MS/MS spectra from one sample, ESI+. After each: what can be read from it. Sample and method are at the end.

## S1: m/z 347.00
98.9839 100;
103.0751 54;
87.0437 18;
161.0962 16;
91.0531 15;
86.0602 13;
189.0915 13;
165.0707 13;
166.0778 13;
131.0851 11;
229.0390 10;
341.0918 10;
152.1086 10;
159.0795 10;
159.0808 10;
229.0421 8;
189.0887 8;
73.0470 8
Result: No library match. Formula: undetermined. Small ions: 103.0751 C5H11O2+, 87.0437 C4H7O2+, 86.0602 C4H8NO+. Observed at 7.1 min.

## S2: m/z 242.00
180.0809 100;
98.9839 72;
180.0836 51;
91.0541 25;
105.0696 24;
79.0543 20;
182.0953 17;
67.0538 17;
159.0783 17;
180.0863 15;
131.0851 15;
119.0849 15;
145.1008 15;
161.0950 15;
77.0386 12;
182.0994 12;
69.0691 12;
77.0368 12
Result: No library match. Formula: undetermined. Observed at 7.1 min.

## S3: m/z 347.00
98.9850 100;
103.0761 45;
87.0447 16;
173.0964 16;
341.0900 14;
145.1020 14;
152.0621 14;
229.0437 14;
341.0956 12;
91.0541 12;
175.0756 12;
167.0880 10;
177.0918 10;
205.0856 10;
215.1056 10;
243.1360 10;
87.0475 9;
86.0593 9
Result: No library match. Formula: undetermined. Small ions: 91.0541 C7H7+. Observed at 7.1 min.

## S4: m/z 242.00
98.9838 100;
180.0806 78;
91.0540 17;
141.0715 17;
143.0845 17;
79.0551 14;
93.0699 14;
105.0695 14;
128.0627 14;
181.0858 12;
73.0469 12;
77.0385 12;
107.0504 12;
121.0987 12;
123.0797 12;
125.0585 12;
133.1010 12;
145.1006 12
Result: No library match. Formula: undetermined. Observed at 7.1 min.

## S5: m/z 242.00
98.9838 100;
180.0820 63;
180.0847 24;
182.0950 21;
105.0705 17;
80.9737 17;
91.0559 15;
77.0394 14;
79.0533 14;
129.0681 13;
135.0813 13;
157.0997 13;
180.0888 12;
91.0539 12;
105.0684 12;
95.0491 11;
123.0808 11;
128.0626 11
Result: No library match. Formula: undetermined. Observed at 7.1 min.

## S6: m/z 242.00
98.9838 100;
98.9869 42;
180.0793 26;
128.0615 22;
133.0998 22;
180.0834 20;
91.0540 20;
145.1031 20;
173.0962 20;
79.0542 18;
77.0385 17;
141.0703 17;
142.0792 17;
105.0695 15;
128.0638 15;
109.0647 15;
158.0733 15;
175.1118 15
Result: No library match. Formula: undetermined. Observed at 7.2 min.

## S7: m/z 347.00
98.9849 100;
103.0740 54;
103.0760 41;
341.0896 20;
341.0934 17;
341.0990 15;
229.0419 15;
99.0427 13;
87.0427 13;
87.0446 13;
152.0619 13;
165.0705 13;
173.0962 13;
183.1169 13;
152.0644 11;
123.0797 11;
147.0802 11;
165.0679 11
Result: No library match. Formula: undetermined. Small ions: 87.0446 C4H7O2+. Observed at 7.2 min.

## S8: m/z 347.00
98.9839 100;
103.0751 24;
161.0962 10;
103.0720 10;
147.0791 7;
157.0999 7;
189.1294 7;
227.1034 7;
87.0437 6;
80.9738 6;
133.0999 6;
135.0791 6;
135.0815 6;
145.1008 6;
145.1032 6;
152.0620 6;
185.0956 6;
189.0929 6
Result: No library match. Formula: undetermined. Small ions: 103.0751 C5H11O2+, 87.0437 C4H7O2+. Observed at 7.1 min.

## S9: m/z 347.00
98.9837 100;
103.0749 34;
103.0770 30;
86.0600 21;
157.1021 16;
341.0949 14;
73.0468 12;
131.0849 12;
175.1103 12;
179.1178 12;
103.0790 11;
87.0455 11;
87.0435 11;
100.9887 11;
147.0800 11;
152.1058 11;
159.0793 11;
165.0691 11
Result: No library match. Formula: undetermined. Small ions: 86.0600 C4H8NO+. Observed at 7.2 min.

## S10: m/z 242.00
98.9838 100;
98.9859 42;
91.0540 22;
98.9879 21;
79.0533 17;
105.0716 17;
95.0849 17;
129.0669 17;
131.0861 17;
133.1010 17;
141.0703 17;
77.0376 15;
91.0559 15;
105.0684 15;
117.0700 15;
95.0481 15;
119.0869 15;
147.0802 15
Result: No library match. Formula: undetermined. Observed at 7.2 min.

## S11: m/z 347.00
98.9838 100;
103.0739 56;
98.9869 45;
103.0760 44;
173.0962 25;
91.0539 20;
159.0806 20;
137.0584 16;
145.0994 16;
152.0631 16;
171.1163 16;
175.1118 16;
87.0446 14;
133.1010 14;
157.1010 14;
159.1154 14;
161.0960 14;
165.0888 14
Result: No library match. Formula: undetermined. Small ions: 91.0539 C7H7+, 87.0446 C4H7O2+. Commonly read as 91.0539 (benzyl or tropylium), though other structures fit. Observed at 7.1 min.

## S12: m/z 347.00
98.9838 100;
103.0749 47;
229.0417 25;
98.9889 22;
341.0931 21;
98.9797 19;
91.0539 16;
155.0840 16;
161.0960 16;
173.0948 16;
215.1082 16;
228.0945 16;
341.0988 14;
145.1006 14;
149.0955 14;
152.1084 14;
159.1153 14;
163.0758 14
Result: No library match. Formula: undetermined. Small ions: 91.0539 C7H7+. Commonly read as 91.0539 (benzyl or tropylium), though other structures fit. Observed at 7.1 min.

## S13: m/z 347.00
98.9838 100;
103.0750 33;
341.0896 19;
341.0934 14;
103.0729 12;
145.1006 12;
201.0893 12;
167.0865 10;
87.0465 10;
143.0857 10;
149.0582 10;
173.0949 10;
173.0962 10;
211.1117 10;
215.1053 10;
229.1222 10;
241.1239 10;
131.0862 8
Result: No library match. Formula: undetermined. Small ions: 143.0857 C11H11+, 103.0750 C5H11O2+. Observed at 7.2 min.

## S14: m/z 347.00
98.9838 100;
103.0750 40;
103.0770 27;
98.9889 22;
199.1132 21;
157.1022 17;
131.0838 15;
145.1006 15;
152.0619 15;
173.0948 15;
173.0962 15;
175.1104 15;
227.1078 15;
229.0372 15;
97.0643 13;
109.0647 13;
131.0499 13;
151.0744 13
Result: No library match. Formula: undetermined. Small ions: 109.0647 C7H9O+, 103.0750 C5H11O2+. Observed at 7.2 min.

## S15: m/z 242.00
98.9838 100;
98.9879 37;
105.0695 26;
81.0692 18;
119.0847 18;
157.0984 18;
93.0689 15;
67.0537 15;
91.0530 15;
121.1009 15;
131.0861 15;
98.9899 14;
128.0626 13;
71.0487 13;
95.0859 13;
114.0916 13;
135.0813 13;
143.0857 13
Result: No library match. Formula: undetermined. Observed at 7.2 min.

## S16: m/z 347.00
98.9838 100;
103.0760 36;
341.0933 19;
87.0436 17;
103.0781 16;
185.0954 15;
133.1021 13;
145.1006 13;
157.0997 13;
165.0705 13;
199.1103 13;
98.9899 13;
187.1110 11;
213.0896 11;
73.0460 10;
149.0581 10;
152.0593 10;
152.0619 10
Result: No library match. Formula: undetermined. Observed at 7.1 min.

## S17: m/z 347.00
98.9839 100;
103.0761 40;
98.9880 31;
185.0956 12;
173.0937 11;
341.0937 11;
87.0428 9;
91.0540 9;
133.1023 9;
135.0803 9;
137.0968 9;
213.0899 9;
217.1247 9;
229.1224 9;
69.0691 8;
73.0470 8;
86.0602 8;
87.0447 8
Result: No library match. Formula: undetermined. Small ions: 135.0803 C9H11O+, 91.0540 C7H7+, 86.0602 C4H8NO+. Observed at 7.2 min.

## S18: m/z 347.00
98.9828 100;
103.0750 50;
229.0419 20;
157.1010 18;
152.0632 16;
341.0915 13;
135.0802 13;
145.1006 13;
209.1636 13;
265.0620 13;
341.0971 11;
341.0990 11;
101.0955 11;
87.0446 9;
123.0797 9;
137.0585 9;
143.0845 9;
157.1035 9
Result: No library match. Formula: undetermined. Small ions: 135.0802 C9H11O+, 103.0750 C5H11O2+, 87.0446 C4H7O2+. Observed at 7.1 min.

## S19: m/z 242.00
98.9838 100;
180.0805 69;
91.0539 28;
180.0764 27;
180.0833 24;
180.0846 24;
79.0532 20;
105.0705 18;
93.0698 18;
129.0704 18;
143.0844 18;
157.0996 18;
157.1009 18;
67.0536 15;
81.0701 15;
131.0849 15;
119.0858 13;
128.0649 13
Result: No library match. Formula: undetermined. Observed at 7.2 min.

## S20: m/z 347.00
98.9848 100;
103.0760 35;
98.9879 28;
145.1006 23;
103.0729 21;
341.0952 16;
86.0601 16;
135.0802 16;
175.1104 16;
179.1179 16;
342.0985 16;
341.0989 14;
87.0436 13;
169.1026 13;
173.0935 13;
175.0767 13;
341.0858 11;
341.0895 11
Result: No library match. Formula: undetermined. Small ions: 135.0802 C9H11O+, 86.0601 C4H8NO+. Observed at 7.2 min.

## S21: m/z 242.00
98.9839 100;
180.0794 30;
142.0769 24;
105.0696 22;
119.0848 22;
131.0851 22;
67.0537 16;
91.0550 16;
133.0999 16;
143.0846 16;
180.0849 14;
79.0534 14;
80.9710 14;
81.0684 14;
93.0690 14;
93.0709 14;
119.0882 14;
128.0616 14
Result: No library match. Formula: undetermined. Observed at 7.2 min.

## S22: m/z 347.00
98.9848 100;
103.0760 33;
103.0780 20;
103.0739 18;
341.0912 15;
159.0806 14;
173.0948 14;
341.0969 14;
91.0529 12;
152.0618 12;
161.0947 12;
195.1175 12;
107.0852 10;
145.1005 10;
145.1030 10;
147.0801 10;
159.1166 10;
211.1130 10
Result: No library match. Formula: undetermined. Small ions: 107.0852 C8H11+. Observed at 7.2 min.

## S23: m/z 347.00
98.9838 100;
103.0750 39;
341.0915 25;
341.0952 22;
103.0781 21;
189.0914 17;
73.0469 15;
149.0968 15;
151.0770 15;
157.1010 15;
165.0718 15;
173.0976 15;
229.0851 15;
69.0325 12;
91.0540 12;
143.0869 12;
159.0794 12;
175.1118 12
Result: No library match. Formula: undetermined. Small ions: 103.0750 C5H11O2+, 91.0540 C7H7+. Observed at 7.2 min.

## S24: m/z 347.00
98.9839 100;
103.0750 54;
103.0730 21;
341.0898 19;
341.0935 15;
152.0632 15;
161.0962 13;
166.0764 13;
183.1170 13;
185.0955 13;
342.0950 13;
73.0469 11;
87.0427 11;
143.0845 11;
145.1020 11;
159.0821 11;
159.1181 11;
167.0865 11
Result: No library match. Formula: undetermined. Small ions: 103.0750 C5H11O2+. Observed at 7.2 min.

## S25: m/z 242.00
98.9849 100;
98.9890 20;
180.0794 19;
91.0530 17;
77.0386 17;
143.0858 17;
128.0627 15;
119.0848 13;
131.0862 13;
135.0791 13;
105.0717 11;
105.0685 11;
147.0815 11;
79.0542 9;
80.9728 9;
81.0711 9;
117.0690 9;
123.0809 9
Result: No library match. Formula: undetermined. Observed at 7.2 min.

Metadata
Source given for the study: Water
Study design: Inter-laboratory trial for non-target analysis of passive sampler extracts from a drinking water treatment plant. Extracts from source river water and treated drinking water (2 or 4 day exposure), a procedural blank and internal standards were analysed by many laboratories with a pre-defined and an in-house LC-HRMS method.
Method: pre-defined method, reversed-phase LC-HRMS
Material: drinking water passive sampler extract
